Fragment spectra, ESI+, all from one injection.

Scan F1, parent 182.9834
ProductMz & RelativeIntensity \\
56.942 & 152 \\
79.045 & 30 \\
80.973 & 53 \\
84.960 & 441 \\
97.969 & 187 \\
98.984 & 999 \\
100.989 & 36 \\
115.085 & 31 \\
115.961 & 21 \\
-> Likely inorganic or metal-containing ion. Observed at 9.5 min.

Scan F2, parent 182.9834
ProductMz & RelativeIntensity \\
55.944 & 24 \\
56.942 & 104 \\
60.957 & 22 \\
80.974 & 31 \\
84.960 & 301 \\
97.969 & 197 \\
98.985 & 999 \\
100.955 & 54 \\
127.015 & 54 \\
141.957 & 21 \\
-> Likely inorganic or metal-containing ion. Observed at 9.0 min.

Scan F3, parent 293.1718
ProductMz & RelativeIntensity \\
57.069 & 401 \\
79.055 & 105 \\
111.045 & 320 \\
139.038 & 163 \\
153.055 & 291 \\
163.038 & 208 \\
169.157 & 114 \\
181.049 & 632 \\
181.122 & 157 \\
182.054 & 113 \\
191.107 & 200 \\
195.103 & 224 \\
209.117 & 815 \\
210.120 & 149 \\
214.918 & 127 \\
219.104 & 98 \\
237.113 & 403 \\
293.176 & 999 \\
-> Tentative composition C17H25O4+. This scan alone may not settle the call. Observed at 9.1 min.
Peak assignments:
- m/z 57.069 C4H9+
- m/z 79.055 C6H7+
- m/z 111.045 C6H7O2+
- m/z 139.038 C7H7O3+
- m/z 153.055 C8H9O3+
- m/z 181.049 C9H9O4+
- m/z 181.122 C11H17O2+
- m/z 191.107 C12H15O2+
- m/z 209.117 C12H17O3+ loss of C5H8O
- m/z 237.113 C13H17O4+ loss of C4H8
- m/z 293.176 C17H25O4+ (precursor)

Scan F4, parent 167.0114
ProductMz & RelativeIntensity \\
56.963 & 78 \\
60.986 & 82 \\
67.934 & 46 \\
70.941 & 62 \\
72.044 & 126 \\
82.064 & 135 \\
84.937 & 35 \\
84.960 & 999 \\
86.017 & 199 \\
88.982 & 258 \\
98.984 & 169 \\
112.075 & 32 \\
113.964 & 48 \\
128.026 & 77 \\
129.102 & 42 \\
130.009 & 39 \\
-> Likely inorganic or metal-containing ion. Observed at 9.4 min.

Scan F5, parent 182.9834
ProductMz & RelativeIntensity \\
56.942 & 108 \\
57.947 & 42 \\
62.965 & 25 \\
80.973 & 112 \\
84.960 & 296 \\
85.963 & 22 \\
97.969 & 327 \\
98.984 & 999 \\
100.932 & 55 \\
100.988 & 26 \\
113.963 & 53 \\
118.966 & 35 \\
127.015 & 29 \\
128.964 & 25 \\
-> Likely inorganic or metal-containing ion. Observed at 9.4 min.

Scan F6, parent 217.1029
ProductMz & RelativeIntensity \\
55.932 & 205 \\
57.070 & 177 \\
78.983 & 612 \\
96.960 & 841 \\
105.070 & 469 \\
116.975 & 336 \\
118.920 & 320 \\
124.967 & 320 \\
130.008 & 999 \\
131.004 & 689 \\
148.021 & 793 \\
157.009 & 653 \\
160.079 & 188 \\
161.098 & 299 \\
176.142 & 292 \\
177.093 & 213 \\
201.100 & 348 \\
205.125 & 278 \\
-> No annotation. Observed at 9.6 min.

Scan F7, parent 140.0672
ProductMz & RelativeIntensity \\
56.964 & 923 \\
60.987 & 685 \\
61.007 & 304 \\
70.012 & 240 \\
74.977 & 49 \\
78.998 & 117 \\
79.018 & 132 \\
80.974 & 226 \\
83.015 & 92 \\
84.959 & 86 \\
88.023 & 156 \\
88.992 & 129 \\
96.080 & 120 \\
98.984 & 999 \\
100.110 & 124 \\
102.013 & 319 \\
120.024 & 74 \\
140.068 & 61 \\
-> Tentative composition C5H11NNaO2+. This spectrum alone may not be enough to confirm it. Much of the strong signal is not assigned to this ion. Observed at 9.5 min.

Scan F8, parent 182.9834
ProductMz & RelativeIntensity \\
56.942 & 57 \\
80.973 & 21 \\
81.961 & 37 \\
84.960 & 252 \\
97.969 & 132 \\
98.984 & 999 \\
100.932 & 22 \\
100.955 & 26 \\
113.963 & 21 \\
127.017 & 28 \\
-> Likely inorganic or metal-containing ion. Observed at 9.5 min.

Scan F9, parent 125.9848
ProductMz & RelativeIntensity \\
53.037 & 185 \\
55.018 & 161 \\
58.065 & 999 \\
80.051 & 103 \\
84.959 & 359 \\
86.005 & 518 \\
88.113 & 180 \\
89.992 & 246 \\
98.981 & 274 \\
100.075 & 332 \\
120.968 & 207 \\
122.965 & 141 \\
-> No annotation. Observed at 9.1 min.

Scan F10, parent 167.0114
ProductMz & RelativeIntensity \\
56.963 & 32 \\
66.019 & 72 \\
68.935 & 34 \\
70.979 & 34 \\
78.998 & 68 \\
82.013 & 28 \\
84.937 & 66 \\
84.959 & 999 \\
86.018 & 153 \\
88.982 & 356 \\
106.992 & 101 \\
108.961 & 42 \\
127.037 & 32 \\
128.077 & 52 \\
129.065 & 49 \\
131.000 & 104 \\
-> Likely inorganic or metal-containing ion. Observed at 9.0 min.

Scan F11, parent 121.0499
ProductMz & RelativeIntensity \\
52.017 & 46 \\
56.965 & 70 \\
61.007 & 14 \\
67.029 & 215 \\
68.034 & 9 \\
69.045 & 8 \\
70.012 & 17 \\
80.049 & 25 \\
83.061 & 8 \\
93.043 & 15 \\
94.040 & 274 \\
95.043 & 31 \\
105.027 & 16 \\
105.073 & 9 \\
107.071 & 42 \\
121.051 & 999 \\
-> Tentatively Purine, c1ncc2nc[nH]c2n1 (C5H4N4, [M+H]+). Observed at 9.3 min.
Peak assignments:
- m/z 52.017 C3H2N+ loss of C2H3N3
- m/z 67.029 C3H3N2+ loss of C2H2N2
- m/z 94.040 C4H4N3+ loss of HCN
- m/z 121.051 C5H5N4+ (precursor)
Candidates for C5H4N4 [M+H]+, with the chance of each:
- Purine, c1ncc2nc[nH]c2n1 (70%)
- 2,4,7,8-tetrazabicyclo[4.2.1]nona-1(8),2,4,6(9)-tetraene, C1=NC=Nc2cc1[nH]n2 (3%)
- other (27%)

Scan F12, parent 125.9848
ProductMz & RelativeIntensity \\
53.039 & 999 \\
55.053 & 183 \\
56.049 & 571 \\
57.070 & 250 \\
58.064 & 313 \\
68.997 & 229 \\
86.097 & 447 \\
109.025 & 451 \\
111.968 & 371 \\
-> Unknown. Observed at 9.6 min.

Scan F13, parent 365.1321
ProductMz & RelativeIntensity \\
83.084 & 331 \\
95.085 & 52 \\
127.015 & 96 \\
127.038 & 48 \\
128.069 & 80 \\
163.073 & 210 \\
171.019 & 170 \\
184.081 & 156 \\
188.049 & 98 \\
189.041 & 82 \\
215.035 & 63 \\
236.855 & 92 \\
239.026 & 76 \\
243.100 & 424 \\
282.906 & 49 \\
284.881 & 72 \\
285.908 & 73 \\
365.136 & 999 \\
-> Tentative composition C20H22NaO5+. Observed at 9.1 min.

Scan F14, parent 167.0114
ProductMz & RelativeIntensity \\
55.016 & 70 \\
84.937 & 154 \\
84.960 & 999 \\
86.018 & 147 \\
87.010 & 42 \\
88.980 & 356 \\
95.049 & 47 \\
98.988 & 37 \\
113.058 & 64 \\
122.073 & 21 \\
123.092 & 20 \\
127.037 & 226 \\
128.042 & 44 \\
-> Likely inorganic or metal-containing ion. This scan alone may not settle the call. Observed at 9.5 min.

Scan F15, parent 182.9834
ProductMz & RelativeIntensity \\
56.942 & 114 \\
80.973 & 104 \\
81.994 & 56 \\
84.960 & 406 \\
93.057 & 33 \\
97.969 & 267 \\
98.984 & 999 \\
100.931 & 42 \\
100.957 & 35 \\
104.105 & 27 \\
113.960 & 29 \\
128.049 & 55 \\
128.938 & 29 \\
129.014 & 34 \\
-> Likely inorganic or metal-containing ion. Observed at 9.3 min.

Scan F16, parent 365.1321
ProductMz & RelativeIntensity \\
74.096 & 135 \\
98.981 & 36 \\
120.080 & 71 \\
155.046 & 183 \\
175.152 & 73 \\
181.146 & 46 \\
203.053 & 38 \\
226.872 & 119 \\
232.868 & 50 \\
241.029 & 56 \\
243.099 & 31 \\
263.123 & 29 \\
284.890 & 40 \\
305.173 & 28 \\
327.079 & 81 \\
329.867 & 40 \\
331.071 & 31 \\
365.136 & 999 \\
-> Low-mass fragments fit 120.080 C8H10N+, 74.096 C4H12N+. Possible markers: 120.080 (phenylalanine immonium). Observed at 9.5 min.

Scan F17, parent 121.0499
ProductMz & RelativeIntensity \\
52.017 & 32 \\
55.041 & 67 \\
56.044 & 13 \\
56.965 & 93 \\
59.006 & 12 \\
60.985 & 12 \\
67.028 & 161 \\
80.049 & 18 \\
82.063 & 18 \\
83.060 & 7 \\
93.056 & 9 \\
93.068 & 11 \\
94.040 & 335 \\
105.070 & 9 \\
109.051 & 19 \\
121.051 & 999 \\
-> Likely formula C5H4N4 ([M+H]+, ion C5H5N4+). This scan alone may not settle the call. Observed at 9.1 min.
Peak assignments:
- m/z 67.028 C3H3N2+ loss of C2H2N2
- m/z 94.040 C4H4N3+ loss of HCN
- m/z 121.051 C5H5N4+ (precursor)
Candidates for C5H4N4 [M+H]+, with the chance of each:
- Purine, c1ncc2nc[nH]c2n1 (34%)
- 1H-pyrrolo[2,3-d]imidazol-5-imine, N=C1C=c2[nH]cnc2=N1 (5%)
- 2-(1H-azirin-2-yl)-1,3,5-triazine, C1=C(c2ncncn2)N1 (4%)
- 2,4,7,8-tetrazabicyclo[4.2.1]nona-1(8),2,4,6(9)-tetraene, C1=NC=Nc2cc1[nH]n2 (3%)
- other (54%)

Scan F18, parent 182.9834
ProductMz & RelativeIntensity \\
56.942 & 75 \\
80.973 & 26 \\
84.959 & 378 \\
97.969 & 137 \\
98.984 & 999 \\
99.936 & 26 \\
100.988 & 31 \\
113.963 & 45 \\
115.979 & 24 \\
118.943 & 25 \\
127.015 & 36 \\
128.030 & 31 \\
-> Likely inorganic or metal-containing ion. Observed at 9.4 min.

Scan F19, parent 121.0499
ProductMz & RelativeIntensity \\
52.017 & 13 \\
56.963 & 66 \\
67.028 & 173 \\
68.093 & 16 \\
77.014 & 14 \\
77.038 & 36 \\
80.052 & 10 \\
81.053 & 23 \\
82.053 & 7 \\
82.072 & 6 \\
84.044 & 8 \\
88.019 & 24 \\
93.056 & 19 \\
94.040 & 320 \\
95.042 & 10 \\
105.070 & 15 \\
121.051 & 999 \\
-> Tentatively Purine, c1ncc2nc[nH]c2n1 (C5H4N4, [M+H]+). Observed at 9.2 min.
Peak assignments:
- m/z 67.028 C3H3N2+ loss of C2H2N2
- m/z 77.014 C4HN2+ loss of CH4N2
- m/z 94.040 C4H4N3+ loss of HCN
- m/z 121.051 C5H5N4+ (precursor)
Candidates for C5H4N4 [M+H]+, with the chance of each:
- Purine, c1ncc2nc[nH]c2n1 (69%)
- 2,4,7,8-tetrazabicyclo[4.2.1]nona-1(8),2,4,6(9)-tetraene, C1=NC=Nc2cc1[nH]n2 (3%)
- other (28%)

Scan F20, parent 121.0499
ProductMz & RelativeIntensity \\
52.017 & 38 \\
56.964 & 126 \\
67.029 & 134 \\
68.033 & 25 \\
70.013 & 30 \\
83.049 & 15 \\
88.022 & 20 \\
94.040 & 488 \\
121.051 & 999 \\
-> Likely Purine, c1ncc2nc[nH]c2n1 (C5H4N4, [M+H]+). Observed at 9.2 min.
Peak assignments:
- m/z 67.029 C3H3N2+ loss of C2H2N2
- m/z 94.040 C4H4N3+ loss of HCN
- m/z 121.051 C5H5N4+ (precursor)
Candidates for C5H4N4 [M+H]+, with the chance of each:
- Purine, c1ncc2nc[nH]c2n1 (70%)
- 2,4,7,8-tetrazabicyclo[4.2.1]nona-1(8),2,4,6(9)-tetraene, C1=NC=Nc2cc1[nH]n2 (3%)
- other (27%)

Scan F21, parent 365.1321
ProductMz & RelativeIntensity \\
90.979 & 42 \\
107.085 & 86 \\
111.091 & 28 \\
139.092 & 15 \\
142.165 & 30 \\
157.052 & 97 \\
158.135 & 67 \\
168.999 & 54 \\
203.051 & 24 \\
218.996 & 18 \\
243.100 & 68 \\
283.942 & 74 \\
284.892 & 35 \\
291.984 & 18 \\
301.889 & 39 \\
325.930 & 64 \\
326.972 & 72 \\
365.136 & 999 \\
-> Low-mass fragments fit 111.091 C6H11N2+, 107.085 C8H11+. Observed at 9.0 min.

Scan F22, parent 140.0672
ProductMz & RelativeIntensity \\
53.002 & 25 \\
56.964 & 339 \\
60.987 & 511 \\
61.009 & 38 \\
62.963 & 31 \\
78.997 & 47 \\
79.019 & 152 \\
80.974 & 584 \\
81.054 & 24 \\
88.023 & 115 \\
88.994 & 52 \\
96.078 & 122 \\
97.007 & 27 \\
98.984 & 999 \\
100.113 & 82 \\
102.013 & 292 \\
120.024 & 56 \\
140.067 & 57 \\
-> Tentative composition C5H11NNaO2+. This spectrum alone may not be enough to confirm it. Much of the strong signal is not assigned to this ion. Observed at 9.5 min.

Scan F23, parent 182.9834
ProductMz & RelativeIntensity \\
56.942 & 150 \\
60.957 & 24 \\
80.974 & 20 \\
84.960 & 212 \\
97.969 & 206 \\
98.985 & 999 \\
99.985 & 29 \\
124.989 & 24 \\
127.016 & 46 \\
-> Likely inorganic or metal-containing ion. Observed at 9.0 min.

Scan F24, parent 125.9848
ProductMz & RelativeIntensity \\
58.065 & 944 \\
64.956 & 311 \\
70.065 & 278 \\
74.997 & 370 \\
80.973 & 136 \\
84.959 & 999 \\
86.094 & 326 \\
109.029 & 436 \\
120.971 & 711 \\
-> Unknown. Observed at 9.1 min.

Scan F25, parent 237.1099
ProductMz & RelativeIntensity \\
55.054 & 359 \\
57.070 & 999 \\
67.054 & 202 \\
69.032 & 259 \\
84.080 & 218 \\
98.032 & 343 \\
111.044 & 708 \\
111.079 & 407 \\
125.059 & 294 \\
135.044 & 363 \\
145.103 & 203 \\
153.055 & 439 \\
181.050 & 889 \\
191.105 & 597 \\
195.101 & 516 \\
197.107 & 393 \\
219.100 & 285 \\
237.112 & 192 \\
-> Losses from the precursor: C2H2O to 195.101, C4H8 to 181.050. Low-mass fragments fit 111.044 C6H7O2+, 84.080 C5H10N+, 67.054 C5H7+, 57.070 C4H9+, 55.054 C4H7+. Possible markers: 84.080 (lysine or pipecolate immonium). Observed at 9.3 min.

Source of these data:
Organism: Streptomyces sp.
Material: culture broth
Strain: CBMAI 2043
Dataset: Endophytic Streptomyces sp. CBMAI 2043
